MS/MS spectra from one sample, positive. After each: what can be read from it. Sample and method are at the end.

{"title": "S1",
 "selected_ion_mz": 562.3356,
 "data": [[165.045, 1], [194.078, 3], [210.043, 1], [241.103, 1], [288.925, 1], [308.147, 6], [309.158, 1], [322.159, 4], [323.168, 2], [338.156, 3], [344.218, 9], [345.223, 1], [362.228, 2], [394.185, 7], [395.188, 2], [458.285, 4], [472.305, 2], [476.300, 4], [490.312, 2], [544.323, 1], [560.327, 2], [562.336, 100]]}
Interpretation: Tentative composition C29H49NNaO8+. Retention 458 s.
Structure candidates for C29H49NO8 [M+Na]+, most likely first: Methyl tumonoate B, CCCCCCCC=C(C)C(O)C(C)C(=O)N1CCCC1C(=O)OC(C(=O)OC(C)C(=O)OC)C(C)CC (0.35); CCCCCCCC=C(C)C(O)C(C)C(=O)N1CCCC1C(=O)OC(C(=O)OC(C)C(=O)OCC)C(C)C (in silico) (0.03); none of these (0.62)
Peak formulas, by exact mass: 562.336 = C29H49NNaO8+ (precursor); 544.323 = C29H47NNaO7+ loss of H2O; 323.168 = C14H27O8+; 322.159 = C15H25NNaO5+; 194.078 = C8H13NNaO3+

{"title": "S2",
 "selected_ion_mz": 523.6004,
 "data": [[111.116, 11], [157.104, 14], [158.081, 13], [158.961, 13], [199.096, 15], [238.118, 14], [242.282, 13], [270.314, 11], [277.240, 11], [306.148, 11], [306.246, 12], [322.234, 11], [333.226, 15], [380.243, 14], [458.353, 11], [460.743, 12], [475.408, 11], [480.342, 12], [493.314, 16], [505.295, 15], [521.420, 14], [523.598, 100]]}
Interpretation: Tentative composition C36H76N+. What was isolated is the M+1 isotope of that ion. Retention 497 s.

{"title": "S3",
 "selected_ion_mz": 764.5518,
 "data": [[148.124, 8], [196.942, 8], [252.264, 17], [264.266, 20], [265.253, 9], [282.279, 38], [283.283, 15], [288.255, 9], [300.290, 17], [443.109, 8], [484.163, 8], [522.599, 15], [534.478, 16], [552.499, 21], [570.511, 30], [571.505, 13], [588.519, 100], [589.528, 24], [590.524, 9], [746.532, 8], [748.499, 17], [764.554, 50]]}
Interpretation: Tentative composition C38H79NNaO12+. Another ion of the same compound would help confirm this. Retention 565 s.
Peak formulas, by exact mass: 764.554 = C38H79NNaO12+ (precursor); 746.532 = C38H77NNaO11+ loss of H2O; 588.519 = C34H70NO6+; 570.511 = C34H68NO5+; 552.499 = C32H67NNaO4+; 300.290 = C18H38NO2+; 288.255 = C16H34NO3+; 282.279 = C18H36NO+

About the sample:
Sample origin: Cyanobacteria
MS platform: maXis
Preparation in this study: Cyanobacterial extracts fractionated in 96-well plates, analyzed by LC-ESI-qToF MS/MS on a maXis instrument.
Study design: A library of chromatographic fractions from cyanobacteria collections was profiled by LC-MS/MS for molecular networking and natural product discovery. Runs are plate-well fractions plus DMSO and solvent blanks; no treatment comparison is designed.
Sample: method: LC-ESI-qToF MS/MS, maXis
Dataset: Cyanobacteria
